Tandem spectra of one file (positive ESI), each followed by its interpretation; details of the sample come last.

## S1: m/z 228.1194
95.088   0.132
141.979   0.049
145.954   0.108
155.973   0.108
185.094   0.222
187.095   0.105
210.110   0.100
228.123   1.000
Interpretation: The ion is C9H19NNaO4+. Another ion of the same compound would help confirm this. Observed at 9.8 min.

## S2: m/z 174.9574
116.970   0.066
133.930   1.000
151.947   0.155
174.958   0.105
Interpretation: Likely inorganic or metal-containing ion. A better scan would help confirm this. Confidence 0.78. Observed at 9.7 min.

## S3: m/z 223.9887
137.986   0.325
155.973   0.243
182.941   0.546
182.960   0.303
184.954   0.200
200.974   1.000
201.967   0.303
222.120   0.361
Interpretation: Likely inorganic or metal-containing ion. A better scan would help confirm this. Confidence 0.78. Observed at 9.8 min.

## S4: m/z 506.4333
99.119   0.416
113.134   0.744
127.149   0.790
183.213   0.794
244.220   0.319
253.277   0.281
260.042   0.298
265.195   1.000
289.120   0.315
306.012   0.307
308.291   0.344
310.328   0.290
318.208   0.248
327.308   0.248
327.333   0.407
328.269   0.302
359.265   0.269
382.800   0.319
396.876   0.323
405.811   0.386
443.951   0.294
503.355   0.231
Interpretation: Small ions: 127.149 C9H19+, 113.134 C8H17+. Formula: undetermined. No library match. Observed at 9.7 min.

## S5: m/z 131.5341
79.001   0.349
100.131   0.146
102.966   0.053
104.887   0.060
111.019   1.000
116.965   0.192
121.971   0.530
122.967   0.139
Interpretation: Likely inorganic or metal-containing ion. A better scan would help confirm this. Confidence 0.70. Observed at 9.8 min.

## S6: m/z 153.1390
94.072   0.046
107.086   0.079 <C8H11+ loss of CH6N2>
111.090   0.055 <C6H11N2+ loss of C3H6>
126.091   0.067
153.140   1.000 <C9H17N2+ (precursor)>
Interpretation: Tentative composition C9H17N2+. Confidence 0.77. Observed at 9.9 min.

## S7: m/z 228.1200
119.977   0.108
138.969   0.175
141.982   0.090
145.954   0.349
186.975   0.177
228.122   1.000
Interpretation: The ion is C9H19NNaO4+. Another ion of the same compound would help confirm this. Observed at 9.8 min.

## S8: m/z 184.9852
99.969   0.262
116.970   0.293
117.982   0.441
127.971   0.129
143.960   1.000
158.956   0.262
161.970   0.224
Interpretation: Likely inorganic or metal-containing ion. Confidence 0.80. Observed at 9.9 min.

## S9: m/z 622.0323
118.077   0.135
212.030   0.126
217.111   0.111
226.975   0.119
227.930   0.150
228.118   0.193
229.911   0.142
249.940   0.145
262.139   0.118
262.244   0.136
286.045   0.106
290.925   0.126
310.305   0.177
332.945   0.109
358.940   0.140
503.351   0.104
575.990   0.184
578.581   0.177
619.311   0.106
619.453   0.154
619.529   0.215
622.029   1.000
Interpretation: Losses from the precursor: C2H6O to 575.990. Formula: undetermined. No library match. Observed at 9.8 min.

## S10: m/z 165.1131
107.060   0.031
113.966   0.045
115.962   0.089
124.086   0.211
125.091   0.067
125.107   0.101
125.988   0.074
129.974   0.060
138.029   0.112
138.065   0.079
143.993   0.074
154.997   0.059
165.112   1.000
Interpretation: Tentative composition C8H13N4+. A better scan would help confirm this. Observed at 10.0 min.

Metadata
Organism or sample type: Homo sapiens
Acquired on: maXis
Preparation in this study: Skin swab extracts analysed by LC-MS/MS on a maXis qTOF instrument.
Run details: material: skin swab extract
Dataset: skin swabs
